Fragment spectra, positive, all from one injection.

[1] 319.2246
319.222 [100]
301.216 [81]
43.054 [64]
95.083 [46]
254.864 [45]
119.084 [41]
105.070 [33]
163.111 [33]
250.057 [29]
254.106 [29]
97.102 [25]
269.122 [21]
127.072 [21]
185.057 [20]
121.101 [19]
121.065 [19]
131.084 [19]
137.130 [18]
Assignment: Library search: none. No formula scored well. By mass alone: 121.101 C9H13+, 105.070 C8H9+, 43.054 C3H7+.

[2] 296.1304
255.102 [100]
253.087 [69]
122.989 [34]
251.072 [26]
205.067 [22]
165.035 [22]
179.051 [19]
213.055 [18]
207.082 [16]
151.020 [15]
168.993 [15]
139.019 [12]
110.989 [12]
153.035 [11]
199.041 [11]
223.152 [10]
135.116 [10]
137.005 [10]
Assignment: Probably not a sample metabolite as such: iron adduct ion, FeC14H26NO2+. Estimated probability 0.80.

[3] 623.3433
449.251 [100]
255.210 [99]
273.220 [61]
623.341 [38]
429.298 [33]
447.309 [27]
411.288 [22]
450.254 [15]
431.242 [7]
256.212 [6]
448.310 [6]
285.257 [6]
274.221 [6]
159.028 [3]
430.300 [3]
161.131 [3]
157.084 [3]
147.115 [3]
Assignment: Ion C33H51O11+, likely [M+H]+ of C33H50O11; structure open. Class: Steroids and steroid derivatives. Estimated probability 0.89.
Peaks: m/z 255.210 C19H27+; m/z 273.220 C19H29O+; m/z 285.257 C21H33+; m/z 411.288 C27H39O3+; m/z 429.298 C27H41O4+; m/z 431.242 C25H35O6+; m/z 447.309 C27H43O5+; m/z 449.251 C25H37O7+; m/z 623.341 C33H51O11+ precursor
Candidates for C33H50O11 [M+H]+, with the chance of each: 0.12 CC1C2C(CC3C4CCC5CC(OC6OC(C(=O)O)C(O)C(O)C6O)CCC5(C)C4CCC32C)OC12CCC(C(=O)O)CO2 (in silico); 0.88 other

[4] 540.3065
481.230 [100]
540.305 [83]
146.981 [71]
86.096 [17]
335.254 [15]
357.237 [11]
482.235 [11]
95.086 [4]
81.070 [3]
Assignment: Tentatively the lipid LPC 18:3 (C26H48NO7P, [M+Na]+). Estimated probability 0.63.
Peaks: m/z 86.096 C5H12N+; m/z 146.981 C2H5NaO4P+; m/z 335.254 C19H36NaO3+; m/z 481.230 C23H39NaO7P+ (loss of C3H9N); m/z 540.305 C26H48NNaO7P+ precursor

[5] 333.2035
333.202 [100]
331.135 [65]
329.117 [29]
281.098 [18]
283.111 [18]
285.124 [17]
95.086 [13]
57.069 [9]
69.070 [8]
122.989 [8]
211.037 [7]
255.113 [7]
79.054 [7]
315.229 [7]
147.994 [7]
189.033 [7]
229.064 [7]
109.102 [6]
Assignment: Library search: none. No formula scored well. By mass alone: 95.086 C7H11+, 79.054 C6H7+, 69.070 C5H9+, 57.069 C4H9+.

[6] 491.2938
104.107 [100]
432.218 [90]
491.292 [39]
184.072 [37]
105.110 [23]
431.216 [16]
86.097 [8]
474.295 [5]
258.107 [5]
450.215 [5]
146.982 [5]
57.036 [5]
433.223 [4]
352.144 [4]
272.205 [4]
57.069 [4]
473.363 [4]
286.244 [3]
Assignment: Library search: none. Formula candidates: C27H43N2O4S+ 0.37. Precursor loses C3H9N to 432.218. By mass alone: 104.107 C5H14NO+, 86.097 C5H12N+. Possible markers: 104.107 (choline).

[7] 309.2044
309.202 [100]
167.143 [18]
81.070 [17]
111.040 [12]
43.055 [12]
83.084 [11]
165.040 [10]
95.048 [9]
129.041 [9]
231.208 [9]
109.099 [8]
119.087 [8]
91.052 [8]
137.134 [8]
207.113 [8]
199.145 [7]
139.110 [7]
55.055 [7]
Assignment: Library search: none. No formula scored well. By mass alone: 167.143 C11H19O+, 81.070 C6H9+, 55.055 C4H7+.

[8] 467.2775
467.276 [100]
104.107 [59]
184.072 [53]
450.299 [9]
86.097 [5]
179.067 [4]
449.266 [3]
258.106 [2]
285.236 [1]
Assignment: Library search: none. No formula scored well. By mass alone: 104.107 C5H14NO+, 86.097 C5H12N+. Possible markers: 104.107 (choline).

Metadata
Source: Homo sapiens
MS platform: 6545 Q-TOF LC/MS
Dataset: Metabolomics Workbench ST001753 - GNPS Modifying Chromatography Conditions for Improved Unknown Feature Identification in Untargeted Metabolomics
